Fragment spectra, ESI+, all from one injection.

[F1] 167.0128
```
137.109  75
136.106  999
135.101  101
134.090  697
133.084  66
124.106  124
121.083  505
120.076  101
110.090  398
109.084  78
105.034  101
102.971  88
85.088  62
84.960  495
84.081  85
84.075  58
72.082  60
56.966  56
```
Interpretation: Likely inorganic or metal-containing ion. This scan alone may not settle the call. RT 61 s.

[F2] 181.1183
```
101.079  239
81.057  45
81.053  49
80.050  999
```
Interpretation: Candidate ion formulas, none certain: C6H17N2O4+, score 0.22. RT 63 s.

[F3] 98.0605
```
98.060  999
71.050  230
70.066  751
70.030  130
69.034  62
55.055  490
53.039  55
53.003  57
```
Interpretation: Mass differences fit HCN to 71.050, CO to 70.066, C2H4 to 70.030, HNCO to 55.055. RT 64 s.

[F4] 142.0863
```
142.086  999 = C7H12NO2+ (precursor)
124.076  528 = C7H10NO+ loss of H2O
120.024  54
114.092  46 = C6H12NO+ loss of CO
100.112  41
99.064  38
98.060  702 = C5H8NO+ loss of C2H4O
96.081  154 = C6H10N+ loss of CH2O2
95.050  88 = C6H7O+ loss of CH5NO
81.070  42 = C6H9+ loss of CH3NO2
79.055  35 = C6H7+ loss of CH5NO2
70.066  132 = C4H8N+ loss of C3H4O2
68.050  32 = C4H6N+ loss of C3H6O2
58.066  325 = C3H8N+ loss of C4H4O2
55.055  212 = C4H7+ loss of C3H5NO2
53.039  52 = C4H5+ loss of C3H7NO2
```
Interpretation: Likely formula C7H11NO2 ([M+H]+, ion C7H12NO2+). RT 64 s.

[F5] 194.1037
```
194.103  999 = C8H12N5O+ (precursor)
135.044  397
124.051  252 = C5H6N3O+ loss of C3H6N2
109.959  45
107.960  77
107.050  177
98.060  149 = C5H8NO+ loss of C3H4N4
96.045  151 = C5H6NO+ loss of C3H6N4
93.070  82
91.055  114
89.060  239
84.081  79 = C5H10N+ loss of C3H2N4O
81.071  149
79.055  92
70.066  128 = C4H8N+ loss of C4H4N4O
67.055  155 = C5H7+ loss of C3H5N5O
58.066  176 = C3H8N+ loss of C5H4N4O
55.055  92 = C4H7+ loss of C4H5N5O
```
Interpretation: Best ion formula, uncertain: C8H12N5O+. This spectrum alone may not be enough to confirm it. RT 64 s.

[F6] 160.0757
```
160.076  999 = C10H10NO+ (precursor)
143.073  22 = C10H9N+•
142.086  135
142.065  19 = C10H8N+ loss of H2O
132.081  127 = C9H10N+ loss of CO
131.974  28
130.065  117 = C9H8N+ loss of CH2O
118.065  17 = C8H8N+ loss of C2H2O
117.058  32 = C8H7N+•
115.055  57 = C9H7+ loss of CH3NO
113.964  38
99.045  68
98.060  17
95.049  22 = C6H7O+ loss of C4H3N
72.938  20
71.050  25 = C4H7O+ loss of C6H3N
62.061  17
56.943  22
```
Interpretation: Likely formula C10H9NO ([M+H]+, ion C10H10NO+). RT 65 s.

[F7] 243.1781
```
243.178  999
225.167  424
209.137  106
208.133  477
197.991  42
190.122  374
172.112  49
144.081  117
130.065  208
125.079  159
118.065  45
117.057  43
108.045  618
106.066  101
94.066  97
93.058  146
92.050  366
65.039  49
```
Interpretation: Mass differences fit H2O to 225.167. RT 65 s.

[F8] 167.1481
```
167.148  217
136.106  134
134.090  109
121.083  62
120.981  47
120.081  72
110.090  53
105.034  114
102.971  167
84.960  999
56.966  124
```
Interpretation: Mass differences fit CH5N to 136.106. RT 66 s.

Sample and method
Species named by the depositors: Water
Study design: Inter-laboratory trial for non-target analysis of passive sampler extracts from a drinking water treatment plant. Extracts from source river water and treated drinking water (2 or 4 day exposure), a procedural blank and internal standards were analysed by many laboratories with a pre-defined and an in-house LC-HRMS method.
Material: river water passive sampler extract
Method: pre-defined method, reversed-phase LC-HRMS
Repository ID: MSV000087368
